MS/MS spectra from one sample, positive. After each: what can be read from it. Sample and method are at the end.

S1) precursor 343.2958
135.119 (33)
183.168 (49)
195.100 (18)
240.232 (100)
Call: Ion formula C19H39N2O3+; adduct and structure open. Much of the strong signal is not assigned to this ion. Retention time: 23.8 min.

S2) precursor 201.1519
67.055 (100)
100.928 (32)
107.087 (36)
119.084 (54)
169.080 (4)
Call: No formula scored well. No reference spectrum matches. Retention time: 23.3 min.

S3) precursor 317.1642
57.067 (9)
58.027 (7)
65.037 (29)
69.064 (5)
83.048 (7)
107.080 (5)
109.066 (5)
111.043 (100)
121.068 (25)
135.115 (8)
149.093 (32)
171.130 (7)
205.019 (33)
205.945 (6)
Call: By mass alone: 107.080 C3H11N2O2+, 58.027 C2H4NO+. No formula scored well. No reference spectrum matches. Retention time: 23.2 min.

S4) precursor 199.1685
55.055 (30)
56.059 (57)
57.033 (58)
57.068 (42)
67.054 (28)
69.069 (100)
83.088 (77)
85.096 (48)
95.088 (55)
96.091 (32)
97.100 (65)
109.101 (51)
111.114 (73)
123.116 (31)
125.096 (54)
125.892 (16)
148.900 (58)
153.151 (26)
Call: Ion C12H23O2+, likely [M+H]+ of C12H22O2; structure open. Much of the strong signal is not assigned to this ion. Retention time: 24.4 min.

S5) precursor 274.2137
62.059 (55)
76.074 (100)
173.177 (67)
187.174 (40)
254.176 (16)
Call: By mass alone: 62.059 C2H8NO+. No formula scored well. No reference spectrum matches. Retention time: 23.1 min.

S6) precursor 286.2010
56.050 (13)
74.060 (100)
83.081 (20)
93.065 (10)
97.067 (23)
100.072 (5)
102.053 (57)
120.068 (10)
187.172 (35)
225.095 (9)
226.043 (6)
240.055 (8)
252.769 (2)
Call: Ion formula C15H28NO4+; adduct and structure open. Much of the strong signal is not assigned to this ion. Retention time: 22.9 min.

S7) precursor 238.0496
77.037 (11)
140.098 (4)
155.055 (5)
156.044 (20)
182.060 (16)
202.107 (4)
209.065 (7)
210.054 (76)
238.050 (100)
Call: Neutral losses: CO to 210.054. Candidate ion formulas, none certain: C14H8NO3+ 0.66. The first would be C14H7NO3 as [M+H]+. Assuming C14H8NO3+: fragment formulas: 210.054 C13H8NO2+, 182.060 C12H8NO+, 156.044 C10H6NO+. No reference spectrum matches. Retention time: 23.6 min.

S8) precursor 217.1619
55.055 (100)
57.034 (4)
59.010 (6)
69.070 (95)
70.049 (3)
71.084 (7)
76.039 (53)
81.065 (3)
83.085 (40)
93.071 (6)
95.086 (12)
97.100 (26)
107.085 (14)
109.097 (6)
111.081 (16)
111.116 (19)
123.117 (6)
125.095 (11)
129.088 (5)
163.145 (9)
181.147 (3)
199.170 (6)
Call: By mass alone: 111.116 C8H15+, 97.100 C7H13+, 93.071 C7H9+, 83.085 C6H11+, 71.084 C5H11+, 69.070 C5H9+, 55.055 C4H7+. No formula scored well. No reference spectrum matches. Retention time: 24.4 min.

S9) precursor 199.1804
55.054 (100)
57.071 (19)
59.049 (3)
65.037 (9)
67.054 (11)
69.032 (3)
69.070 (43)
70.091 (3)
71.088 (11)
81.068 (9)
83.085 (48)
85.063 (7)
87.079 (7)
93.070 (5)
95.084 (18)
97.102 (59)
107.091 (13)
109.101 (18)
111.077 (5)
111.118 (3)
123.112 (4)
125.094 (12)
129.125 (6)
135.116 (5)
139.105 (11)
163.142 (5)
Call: Ion formula probably C11H23N2O+. Retention time: 24.5 min.
Assigned peaks: 135.116 C10H15+ (loss of CH8N2O) | 125.094 C8H13O+ (loss of C3H10N2) | 109.101 C8H13+ (loss of C3H10N2O) | 97.102 C7H13+ | 95.084 C7H11+ | 93.070 C7H9+ | 87.079 C5H11O+ | 85.063 C5H9O+ | 83.085 C6H11+ | 81.068 C6H9+ | 69.070 C5H9+ | 67.054 C5H7+ | 65.037 C5H5+ | 57.071 C4H9+ | 55.054 C4H7+

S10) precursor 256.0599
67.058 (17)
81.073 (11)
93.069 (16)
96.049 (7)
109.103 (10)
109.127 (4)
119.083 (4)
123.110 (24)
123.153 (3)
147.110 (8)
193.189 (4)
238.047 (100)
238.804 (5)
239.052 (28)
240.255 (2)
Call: Neutral losses: H2O to 238.047. Candidate ion formulas, none certain: C7H15NO7P+ 0.25; C9H15KNO5+ 0.12. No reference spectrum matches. Retention time: 23.2 min.

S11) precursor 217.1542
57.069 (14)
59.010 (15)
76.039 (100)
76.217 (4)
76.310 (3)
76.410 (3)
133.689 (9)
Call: Ion C10H21N2O3+, likely [M+H]+ of C10H20N2O3; structure open. Likely class: Carboxylic acids and derivatives. Retention time: 24.3 min.
Assigned peaks: 76.039 C2H6NO2+ | 57.069 C4H9+

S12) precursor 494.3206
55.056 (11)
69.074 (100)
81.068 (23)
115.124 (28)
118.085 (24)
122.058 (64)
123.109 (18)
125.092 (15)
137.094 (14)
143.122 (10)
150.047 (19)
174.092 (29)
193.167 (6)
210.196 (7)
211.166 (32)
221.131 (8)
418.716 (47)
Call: By mass alone: 118.085 C5H12NO2+, 115.124 C6H15N2+. No formula scored well. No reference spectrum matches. Retention time: 24.0 min.

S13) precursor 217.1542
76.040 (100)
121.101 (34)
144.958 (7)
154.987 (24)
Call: Ion C10H21N2O3+, likely [M+H]+ of C10H20N2O3; structure open. This scan alone may not settle the call. Retention time: 23.2 min.
Assigned peaks: 121.101 C9H13+ (loss of CH8N2O3) | 76.040 C2H6NO2+

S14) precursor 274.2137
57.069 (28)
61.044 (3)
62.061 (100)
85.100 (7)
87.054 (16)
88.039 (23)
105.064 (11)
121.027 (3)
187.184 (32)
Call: By mass alone: 105.064 C3H9N2O2+, 88.039 C3H6NO2+, 87.054 C3H7N2O+, 85.100 C6H13+, 62.061 C2H8NO+, 57.069 C4H9+. No formula scored well. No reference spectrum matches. Retention time: 24.1 min.

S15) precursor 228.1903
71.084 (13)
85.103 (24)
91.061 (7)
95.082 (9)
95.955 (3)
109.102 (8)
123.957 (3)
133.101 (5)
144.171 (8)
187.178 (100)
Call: No formula scored well. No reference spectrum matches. Retention time: 23.0 min.

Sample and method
Source: Streptomyces sp.
Mass spectrometer: 6530A Q-TOF LC/MS
Study design: Extracts of environmental Streptomyces and Nocardia actinobacterial isolates from Mexico were profiled by LC-MS/MS for natural products discovery. The design is a survey of isolates without treatment groups.
Title: Mexican Actinobacterial Isolates
